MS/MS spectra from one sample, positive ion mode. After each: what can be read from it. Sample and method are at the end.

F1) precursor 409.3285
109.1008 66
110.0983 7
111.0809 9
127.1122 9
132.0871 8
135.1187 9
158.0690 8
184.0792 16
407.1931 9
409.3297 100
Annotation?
Fragments with one fitting formula: 127.1122 C8H15O+, 111.0809 C7H11O+, 109.1008 C8H13+. Formula: undetermined. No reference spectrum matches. Observed at 493 s.

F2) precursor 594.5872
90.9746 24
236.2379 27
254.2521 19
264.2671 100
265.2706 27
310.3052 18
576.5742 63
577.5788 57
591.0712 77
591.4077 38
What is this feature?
Precursor loses H2O to 576.5742. Formula: undetermined. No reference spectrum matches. Observed at 529 s.

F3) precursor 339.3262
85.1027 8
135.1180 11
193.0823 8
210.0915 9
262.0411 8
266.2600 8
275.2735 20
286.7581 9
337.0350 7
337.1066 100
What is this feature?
Tentative composition C22H43O2+. Much of the strong signal is not assigned to this ion. Observed at 478 s.

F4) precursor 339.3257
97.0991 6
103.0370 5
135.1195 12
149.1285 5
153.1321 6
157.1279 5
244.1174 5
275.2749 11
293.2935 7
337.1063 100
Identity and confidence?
Tentative composition C22H43O2+. Much of the strong signal is not assigned to this ion. Observed at 548 s.

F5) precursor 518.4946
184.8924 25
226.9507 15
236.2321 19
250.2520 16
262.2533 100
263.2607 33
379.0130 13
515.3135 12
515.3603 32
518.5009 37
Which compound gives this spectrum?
Ion C34H64NO2+, likely [M+H-H2O]+ of C34H65NO3; structure open. Confidence 0.76. Observed at 555 s.
Peaks: m/z 250.2520 C17H32N+ | m/z 262.2533 C18H32N+

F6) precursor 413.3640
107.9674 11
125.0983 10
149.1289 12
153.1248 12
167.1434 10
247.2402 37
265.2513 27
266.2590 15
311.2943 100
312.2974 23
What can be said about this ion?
Tentative composition C25H49O4+. A better scan would help confirm this. Confidence 0.78. Observed at 531 s.
Peaks: m/z 167.1434 C11H19O+ | m/z 265.2513 C18H33O+ | m/z 311.2943 C20H39O2+

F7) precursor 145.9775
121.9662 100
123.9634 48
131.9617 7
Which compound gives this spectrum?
Reads as inorganic or metal-containing ion. Confidence 0.80. Observed at 627 s.

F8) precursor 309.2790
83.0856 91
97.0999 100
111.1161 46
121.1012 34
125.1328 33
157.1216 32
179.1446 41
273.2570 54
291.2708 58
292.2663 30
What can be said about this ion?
Ion formula C20H37O2+; adduct and structure open. May be an in-source fragment. Observed at 462 s.

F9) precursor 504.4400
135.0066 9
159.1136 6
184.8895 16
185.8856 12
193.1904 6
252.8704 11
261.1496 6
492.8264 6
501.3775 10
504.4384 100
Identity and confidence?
Ion formula C30H59NNaO3+; adduct and structure open. This ion alone may not settle the call. Observed at 521 s.

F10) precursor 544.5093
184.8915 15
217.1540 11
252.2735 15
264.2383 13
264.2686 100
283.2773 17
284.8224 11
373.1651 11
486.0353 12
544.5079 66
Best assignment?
Tentative composition C36H66NO2+. Observed at 561 s.

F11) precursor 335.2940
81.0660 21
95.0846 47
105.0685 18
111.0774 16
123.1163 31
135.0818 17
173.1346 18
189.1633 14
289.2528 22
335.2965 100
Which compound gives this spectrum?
Fragments with one fitting formula: 123.1163 C9H15+, 95.0846 C7H11+. Tentative formulas, best first: C22H39O2+ (score 0.39, explains 48%). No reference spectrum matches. Observed at 504 s.

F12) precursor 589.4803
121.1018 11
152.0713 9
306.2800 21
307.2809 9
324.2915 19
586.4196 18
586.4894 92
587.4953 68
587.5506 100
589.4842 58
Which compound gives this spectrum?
Fragments with one fitting formula: 121.1018 C9H13+. Formula: undetermined. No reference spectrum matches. Observed at 611 s.

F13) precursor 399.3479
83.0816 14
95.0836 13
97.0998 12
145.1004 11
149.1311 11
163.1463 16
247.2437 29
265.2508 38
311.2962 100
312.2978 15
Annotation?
Tentative composition C24H47O4+. Observed at 519 s.

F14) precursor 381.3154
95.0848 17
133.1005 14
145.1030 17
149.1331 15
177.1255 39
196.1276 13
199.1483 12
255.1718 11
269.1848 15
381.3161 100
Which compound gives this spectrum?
Tentative composition C27H41O+. A better scan would help confirm this. Observed at 518 s.

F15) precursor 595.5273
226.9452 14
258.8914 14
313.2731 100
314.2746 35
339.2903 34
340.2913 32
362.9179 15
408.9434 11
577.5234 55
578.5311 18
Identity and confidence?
Ion C37H71O5+, likely [M+H]+ of C37H70O5; structure open. Observed at 596 s.

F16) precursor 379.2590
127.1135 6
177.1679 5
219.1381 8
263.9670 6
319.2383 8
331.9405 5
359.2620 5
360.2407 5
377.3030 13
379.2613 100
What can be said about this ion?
Tentative composition C24H36NaO2+. This ion alone may not settle the call. Observed at 480 s.

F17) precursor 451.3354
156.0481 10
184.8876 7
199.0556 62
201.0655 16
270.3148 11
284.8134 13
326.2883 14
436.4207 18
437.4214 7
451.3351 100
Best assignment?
Formula: undetermined. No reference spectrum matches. Observed at 508 s.

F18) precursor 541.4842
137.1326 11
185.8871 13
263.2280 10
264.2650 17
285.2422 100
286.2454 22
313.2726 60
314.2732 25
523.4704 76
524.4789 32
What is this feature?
Ion C33H65O5+, likely [M+H]+ of C33H64O5; structure open. Confidence 0.76. Observed at 532 s.
Peaks: m/z 137.1326 C10H17+ | m/z 285.2422 C17H33O3+ | m/z 313.2726 C19H37O3+ | m/z 523.4704 C33H63O4+ (H2O lost)

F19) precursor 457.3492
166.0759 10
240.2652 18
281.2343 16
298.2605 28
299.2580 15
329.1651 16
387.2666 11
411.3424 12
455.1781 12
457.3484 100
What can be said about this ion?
Precursor loses CH2O2 to 411.3424. Formula: undetermined. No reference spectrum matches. Observed at 479 s.

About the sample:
Species: Homo sapiens
Mass spectrometer: impact
Extract: ethanol-water (9:1)
Clinical group: healthy
Time: day 0
Method: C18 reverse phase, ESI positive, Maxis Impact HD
Material: feces
Data set: Malawi Legume Study
Repository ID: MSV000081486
